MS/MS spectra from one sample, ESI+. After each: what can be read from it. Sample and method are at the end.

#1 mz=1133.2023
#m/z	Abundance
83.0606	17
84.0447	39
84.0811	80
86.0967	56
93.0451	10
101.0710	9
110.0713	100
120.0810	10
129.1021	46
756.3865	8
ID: By mass alone: 120.0810 C8H10N+, 110.0713 C5H8N3+, 101.0710 C4H9N2O+, 93.0451 C5H5N2+, 86.0967 C5H12N+, 84.0811 C5H10N+, 84.0447 C4H6NO+, 83.0606 C4H7N2+. Commonly read as 110.0713 (histidine immonium), 86.0967 (leucine or isoleucine immonium), 84.0811 (lysine or pipecolate immonium), though other structures fit. Retention 1.0 min.

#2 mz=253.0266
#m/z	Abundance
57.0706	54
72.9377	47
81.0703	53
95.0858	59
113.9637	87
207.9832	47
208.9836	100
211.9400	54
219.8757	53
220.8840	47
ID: Reads as inorganic or metal-containing ion. Confidence 0.65. Retention 1.1 min.

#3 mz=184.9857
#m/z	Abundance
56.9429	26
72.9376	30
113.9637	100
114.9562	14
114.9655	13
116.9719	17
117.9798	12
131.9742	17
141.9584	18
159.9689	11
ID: Reads as inorganic or metal-containing ion. Confidence 0.80. Retention 1.1 min.

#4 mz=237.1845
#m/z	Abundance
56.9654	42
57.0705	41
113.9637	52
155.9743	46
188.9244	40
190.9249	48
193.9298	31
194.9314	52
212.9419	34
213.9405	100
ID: Ion C15H25O2+, likely [M+H]+ of C15H24O2; structure open. Some main peaks are unassigned, so the spectrum may be mixed. Retention 1.0 min.

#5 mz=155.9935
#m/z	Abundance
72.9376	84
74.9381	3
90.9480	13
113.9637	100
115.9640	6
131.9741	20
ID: Reads as inorganic or metal-containing ion. Confidence 0.80. Retention 1.1 min.

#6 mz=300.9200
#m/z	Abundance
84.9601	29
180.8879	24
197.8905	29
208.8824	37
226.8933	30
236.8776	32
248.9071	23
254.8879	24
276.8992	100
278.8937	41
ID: Reads as inorganic or metal-containing ion. Confidence 0.80. Retention 1.1 min.

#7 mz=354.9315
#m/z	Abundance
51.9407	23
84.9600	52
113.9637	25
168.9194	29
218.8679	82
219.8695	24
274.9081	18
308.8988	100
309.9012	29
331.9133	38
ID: Reads as inorganic or metal-containing ion. Confidence 0.80. Retention 1.1 min.

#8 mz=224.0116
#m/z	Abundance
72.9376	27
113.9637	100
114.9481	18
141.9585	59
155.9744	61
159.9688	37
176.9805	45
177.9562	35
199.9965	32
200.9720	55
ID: Reads as inorganic or metal-containing ion. Confidence 0.80. Retention 1.1 min.

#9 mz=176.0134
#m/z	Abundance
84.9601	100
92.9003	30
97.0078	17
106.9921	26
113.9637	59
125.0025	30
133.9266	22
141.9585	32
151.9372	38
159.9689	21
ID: Reads as inorganic or metal-containing ion. Confidence 0.80. Retention 1.0 min.

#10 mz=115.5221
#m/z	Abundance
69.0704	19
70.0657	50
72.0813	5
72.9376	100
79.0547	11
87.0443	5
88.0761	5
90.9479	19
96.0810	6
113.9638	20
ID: No confident match or formula. Retention 1.0 min.

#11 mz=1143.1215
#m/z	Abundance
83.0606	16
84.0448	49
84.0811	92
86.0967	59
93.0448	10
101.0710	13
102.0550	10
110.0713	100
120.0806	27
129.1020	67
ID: By mass alone: 120.0806 C8H10N+, 110.0713 C5H8N3+, 102.0550 C4H8NO2+, 101.0710 C4H9N2O+, 93.0448 C5H5N2+, 86.0967 C5H12N+, 84.0811 C5H10N+, 84.0448 C4H6NO+, 83.0606 C4H7N2+. Commonly read as 120.0806 (phenylalanine immonium), 110.0713 (histidine immonium), 86.0967 (leucine or isoleucine immonium), though other structures fit. Retention 1.0 min.

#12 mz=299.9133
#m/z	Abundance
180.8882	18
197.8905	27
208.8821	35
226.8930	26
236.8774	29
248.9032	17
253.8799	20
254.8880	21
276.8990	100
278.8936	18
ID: Reads as inorganic or metal-containing ion. Confidence 0.80. Retention 1.1 min.

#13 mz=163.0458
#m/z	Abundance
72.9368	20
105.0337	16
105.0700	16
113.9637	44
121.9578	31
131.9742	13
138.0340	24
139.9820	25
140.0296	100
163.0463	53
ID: No confident match or formula. Retention 1.0 min.

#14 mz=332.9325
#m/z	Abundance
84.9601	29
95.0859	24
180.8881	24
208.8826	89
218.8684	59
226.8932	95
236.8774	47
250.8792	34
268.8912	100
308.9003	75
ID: Reads as inorganic or metal-containing ion. Confidence 0.65. Retention 1.1 min.

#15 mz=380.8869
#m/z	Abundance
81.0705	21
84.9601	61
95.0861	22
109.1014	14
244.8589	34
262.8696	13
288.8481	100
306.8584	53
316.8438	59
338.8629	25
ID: Reads as inorganic or metal-containing ion. Confidence 0.80. Retention 1.0 min.

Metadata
Instrument: Q Exactive Plus
Run type: pooled QC
Method: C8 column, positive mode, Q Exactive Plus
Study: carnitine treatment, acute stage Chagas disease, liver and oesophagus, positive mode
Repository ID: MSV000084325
